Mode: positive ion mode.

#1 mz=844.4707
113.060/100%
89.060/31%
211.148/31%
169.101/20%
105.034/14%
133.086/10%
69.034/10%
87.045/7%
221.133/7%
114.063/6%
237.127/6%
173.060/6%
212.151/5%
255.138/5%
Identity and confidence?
Fragments with one fitting formula: 113.060 C6H9O2+, 89.060 C4H9O2+, 87.045 C4H7O2+, 69.034 C4H5O+. Possible markers: 89.060 (polyethylene glycol unit). RT 18.9 min.

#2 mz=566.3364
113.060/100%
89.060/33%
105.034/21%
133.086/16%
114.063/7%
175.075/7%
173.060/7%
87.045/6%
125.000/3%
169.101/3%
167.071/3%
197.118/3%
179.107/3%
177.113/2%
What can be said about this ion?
Fragments with one fitting formula: 113.060 C6H9O2+, 89.060 C4H9O2+, 87.045 C4H7O2+. Possible markers: 89.060 (polyethylene glycol unit). RT 18.8 min.

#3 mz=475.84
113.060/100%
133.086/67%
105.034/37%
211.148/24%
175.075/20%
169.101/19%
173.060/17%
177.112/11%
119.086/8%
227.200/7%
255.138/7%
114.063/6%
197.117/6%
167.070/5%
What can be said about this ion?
Fragments with one fitting formula: 119.086 C9H11+, 113.060 C6H9O2+. RT 18.7 min.

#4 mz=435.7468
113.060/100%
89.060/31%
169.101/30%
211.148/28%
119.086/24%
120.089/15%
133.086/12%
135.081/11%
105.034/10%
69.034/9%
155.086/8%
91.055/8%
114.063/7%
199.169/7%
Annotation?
Fragments with one fitting formula: 119.086 C9H11+, 113.060 C6H9O2+, 91.055 C7H7+, 89.060 C4H9O2+, 69.034 C4H5O+. Possible markers: 89.060 (polyethylene glycol unit). RT 18.7 min.

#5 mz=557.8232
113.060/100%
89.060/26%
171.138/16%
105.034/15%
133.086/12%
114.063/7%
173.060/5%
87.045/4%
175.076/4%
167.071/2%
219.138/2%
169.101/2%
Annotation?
Fragments with one fitting formula: 113.060 C6H9O2+, 89.060 C4H9O2+. Possible markers: 89.060 (polyethylene glycol unit). RT 18.8 min.

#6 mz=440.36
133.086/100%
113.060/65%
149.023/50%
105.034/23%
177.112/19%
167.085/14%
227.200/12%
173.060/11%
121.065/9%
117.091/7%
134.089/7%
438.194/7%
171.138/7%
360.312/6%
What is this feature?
Fragments with one fitting formula: 117.091 C6H13O2+, 113.060 C6H9O2+. RT 18.8 min.

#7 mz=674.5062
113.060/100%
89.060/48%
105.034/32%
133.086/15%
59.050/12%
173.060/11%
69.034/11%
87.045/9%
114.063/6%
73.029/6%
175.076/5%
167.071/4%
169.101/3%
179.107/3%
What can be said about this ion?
Fragments with one fitting formula: 113.060 C6H9O2+, 89.060 C4H9O2+, 87.045 C4H7O2+, 73.029 C3H5O2+, 69.034 C4H5O+, 59.050 C3H7O+. Possible markers: 89.060 (polyethylene glycol unit). RT 18.9 min.

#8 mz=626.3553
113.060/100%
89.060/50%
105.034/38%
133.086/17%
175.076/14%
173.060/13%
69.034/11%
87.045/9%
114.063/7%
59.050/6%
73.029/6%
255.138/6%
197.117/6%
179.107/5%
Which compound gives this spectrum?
Fragments with one fitting formula: 113.060 C6H9O2+, 89.060 C4H9O2+, 87.045 C4H7O2+, 73.029 C3H5O2+, 69.034 C4H5O+, 59.050 C3H7O+. Possible markers: 89.060 (polyethylene glycol unit). RT 18.7 min.

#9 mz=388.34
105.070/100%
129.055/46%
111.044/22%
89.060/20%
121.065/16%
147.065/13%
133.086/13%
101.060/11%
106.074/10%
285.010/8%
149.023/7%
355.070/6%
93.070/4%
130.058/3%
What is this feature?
Fragments with one fitting formula: 121.065 C8H9O+, 111.044 C6H7O2+, 105.070 C8H9+, 101.060 C5H9O2+, 89.060 C4H9O2+. Possible markers: 89.060 (polyethylene glycol unit). RT 18.9 min.

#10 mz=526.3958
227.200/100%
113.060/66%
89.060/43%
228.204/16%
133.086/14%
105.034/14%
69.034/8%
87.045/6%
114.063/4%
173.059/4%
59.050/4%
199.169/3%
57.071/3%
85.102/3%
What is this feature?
Fragments with one fitting formula: 113.060 C6H9O2+, 89.060 C4H9O2+, 87.045 C4H7O2+, 69.034 C4H5O+. Possible markers: 89.060 (polyethylene glycol unit). RT 18.7 min.

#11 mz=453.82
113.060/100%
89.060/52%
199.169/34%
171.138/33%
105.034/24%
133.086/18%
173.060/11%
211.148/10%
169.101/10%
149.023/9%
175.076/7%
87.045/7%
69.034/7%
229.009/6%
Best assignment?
Fragments with one fitting formula: 113.060 C6H9O2+, 89.060 C4H9O2+, 87.045 C4H7O2+, 69.034 C4H5O+. Possible markers: 89.060 (polyethylene glycol unit). RT 18.7 min.

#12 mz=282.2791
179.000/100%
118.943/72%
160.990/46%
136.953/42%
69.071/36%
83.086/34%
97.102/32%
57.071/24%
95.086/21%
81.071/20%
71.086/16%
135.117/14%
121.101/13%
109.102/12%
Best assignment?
Fragments with one fitting formula: 109.102 C8H13+, 97.102 C7H13+, 95.086 C7H11+, 83.086 C6H11+, 81.071 C6H9+, 71.086 C5H11+, 69.071 C5H9+, 57.071 C4H9+. RT 19.0 min.

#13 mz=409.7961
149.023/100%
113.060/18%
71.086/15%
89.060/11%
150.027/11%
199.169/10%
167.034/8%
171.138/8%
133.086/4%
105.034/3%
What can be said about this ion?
Fragments with one fitting formula: 113.060 C6H9O2+, 89.060 C4H9O2+, 71.086 C5H11+. RT 18.8 min.

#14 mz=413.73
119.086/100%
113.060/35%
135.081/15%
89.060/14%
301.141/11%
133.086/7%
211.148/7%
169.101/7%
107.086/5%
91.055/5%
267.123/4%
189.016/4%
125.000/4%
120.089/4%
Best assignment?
Fragments with one fitting formula: 119.086 C9H11+, 113.060 C6H9O2+, 107.086 C8H11+, 89.060 C4H9O2+. RT 18.9 min.

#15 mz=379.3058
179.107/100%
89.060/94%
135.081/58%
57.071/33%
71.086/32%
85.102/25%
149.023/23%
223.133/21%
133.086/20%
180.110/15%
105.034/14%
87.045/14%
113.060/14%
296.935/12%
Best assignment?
Fragments with one fitting formula: 113.060 C6H9O2+, 89.060 C4H9O2+, 87.045 C4H7O2+, 85.102 C6H13+, 71.086 C5H11+, 57.071 C4H9+. Possible markers: 89.060 (polyethylene glycol unit). RT 18.9 min.

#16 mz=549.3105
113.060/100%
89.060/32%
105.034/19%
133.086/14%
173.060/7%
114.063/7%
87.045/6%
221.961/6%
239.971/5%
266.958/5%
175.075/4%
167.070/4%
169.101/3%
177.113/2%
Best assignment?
Fragments with one fitting formula: 113.060 C6H9O2+, 89.060 C4H9O2+, 87.045 C4H7O2+. Possible markers: 89.060 (polyethylene glycol unit). RT 18.8 min.

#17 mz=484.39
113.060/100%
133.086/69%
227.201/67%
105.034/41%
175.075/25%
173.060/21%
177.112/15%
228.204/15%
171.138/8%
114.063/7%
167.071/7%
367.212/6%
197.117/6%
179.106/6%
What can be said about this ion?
Fragments with one fitting formula: 113.060 C6H9O2+. RT 18.8 min.

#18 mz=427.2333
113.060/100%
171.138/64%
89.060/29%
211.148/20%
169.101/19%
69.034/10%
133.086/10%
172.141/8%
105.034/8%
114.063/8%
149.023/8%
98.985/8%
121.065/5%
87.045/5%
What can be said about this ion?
Fragments with one fitting formula: 121.065 C8H9O+, 113.060 C6H9O2+, 89.060 C4H9O2+, 87.045 C4H7O2+, 69.034 C4H5O+. Possible markers: 89.060 (polyethylene glycol unit). RT 18.8 min.

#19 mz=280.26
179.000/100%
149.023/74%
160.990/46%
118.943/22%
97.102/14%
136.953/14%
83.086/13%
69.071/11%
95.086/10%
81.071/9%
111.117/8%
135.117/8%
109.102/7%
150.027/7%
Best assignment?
Fragments with one fitting formula: 69.071 C5H9+. RT 18.8 min.

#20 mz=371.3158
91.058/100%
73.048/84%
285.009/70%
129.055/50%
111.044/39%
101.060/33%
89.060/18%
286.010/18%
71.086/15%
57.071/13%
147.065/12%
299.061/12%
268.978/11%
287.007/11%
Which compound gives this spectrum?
Fragments with one fitting formula: 111.044 C6H7O2+, 101.060 C5H9O2+, 89.060 C4H9O2+, 71.086 C5H11+, 57.071 C4H9+. Possible markers: 89.060 (polyethylene glycol unit). RT 18.8 min.

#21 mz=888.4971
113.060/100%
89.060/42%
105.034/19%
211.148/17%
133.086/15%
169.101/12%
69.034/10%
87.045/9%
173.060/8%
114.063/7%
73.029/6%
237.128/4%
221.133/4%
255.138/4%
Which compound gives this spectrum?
Fragments with one fitting formula: 113.060 C6H9O2+, 89.060 C4H9O2+, 87.045 C4H7O2+, 73.029 C3H5O2+, 69.034 C4H5O+. Possible markers: 89.060 (polyethylene glycol unit). RT 18.8 min.

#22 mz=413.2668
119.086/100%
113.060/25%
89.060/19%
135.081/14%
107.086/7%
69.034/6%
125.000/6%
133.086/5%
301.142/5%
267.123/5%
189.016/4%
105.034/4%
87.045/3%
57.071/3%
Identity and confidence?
Fragments with one fitting formula: 119.086 C9H11+, 113.060 C6H9O2+, 107.086 C8H11+, 89.060 C4H9O2+, 69.034 C4H5O+. Possible markers: 89.060 (polyethylene glycol unit). RT 18.8 min.

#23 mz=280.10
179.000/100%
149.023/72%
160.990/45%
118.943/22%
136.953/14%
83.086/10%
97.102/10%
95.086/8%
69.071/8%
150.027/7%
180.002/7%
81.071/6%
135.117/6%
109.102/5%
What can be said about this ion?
Fragments with one fitting formula: 109.102 C8H13+, 97.102 C7H13+, 95.086 C7H11+, 83.086 C6H11+, 81.071 C6H9+, 69.071 C5H9+. RT 18.9 min.

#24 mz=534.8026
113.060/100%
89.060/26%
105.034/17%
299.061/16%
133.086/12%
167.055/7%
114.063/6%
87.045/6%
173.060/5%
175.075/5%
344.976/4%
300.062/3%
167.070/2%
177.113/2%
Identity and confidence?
Fragments with one fitting formula: 113.060 C6H9O2+, 89.060 C4H9O2+, 87.045 C4H7O2+. Possible markers: 89.060 (polyethylene glycol unit). RT 18.7 min.

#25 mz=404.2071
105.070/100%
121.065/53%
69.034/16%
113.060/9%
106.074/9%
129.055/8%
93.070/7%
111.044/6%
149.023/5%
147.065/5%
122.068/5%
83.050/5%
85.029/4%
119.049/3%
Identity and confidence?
Fragments with one fitting formula: 121.065 C8H9O+, 113.060 C6H9O2+, 111.044 C6H7O2+, 105.070 C8H9+, 93.070 C7H9+, 69.034 C4H5O+. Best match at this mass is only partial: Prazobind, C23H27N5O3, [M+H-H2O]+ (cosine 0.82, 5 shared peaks). RT 18.9 min.

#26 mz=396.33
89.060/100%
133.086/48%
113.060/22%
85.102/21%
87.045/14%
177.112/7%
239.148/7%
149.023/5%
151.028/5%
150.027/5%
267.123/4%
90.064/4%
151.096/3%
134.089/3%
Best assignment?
Fragments with one fitting formula: 113.060 C6H9O2+, 89.060 C4H9O2+, 87.045 C4H7O2+, 85.102 C6H13+. Possible markers: 89.060 (polyethylene glycol unit). RT 18.7 min.

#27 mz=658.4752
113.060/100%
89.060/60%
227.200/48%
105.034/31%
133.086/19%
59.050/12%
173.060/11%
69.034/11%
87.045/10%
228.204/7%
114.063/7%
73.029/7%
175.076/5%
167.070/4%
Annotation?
Fragments with one fitting formula: 113.060 C6H9O2+, 89.060 C4H9O2+, 87.045 C4H7O2+, 73.029 C3H5O2+, 69.034 C4H5O+, 59.050 C3H7O+. Possible markers: 89.060 (polyethylene glycol unit). RT 18.7 min.

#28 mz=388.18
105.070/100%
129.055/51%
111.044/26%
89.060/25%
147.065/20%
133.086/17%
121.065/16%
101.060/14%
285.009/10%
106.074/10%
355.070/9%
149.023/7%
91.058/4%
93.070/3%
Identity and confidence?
Fragments with one fitting formula: 121.065 C8H9O+, 111.044 C6H7O2+, 105.070 C8H9+, 101.060 C5H9O2+, 89.060 C4H9O2+. Possible markers: 89.060 (polyethylene glycol unit). RT 18.7 min.

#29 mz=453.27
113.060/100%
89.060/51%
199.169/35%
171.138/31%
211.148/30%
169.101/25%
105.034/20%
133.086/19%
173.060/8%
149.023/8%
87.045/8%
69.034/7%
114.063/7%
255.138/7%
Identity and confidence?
Fragments with one fitting formula: 113.060 C6H9O2+, 89.060 C4H9O2+, 87.045 C4H7O2+, 69.034 C4H5O+. Possible markers: 89.060 (polyethylene glycol unit). RT 18.8 min.

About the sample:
Organism: Theonella swinhoei
Instrument: Q Exactive
Preparation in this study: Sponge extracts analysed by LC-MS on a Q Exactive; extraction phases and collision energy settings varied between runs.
Data set: Theonella swinhoei (white chemotype)
MassIVE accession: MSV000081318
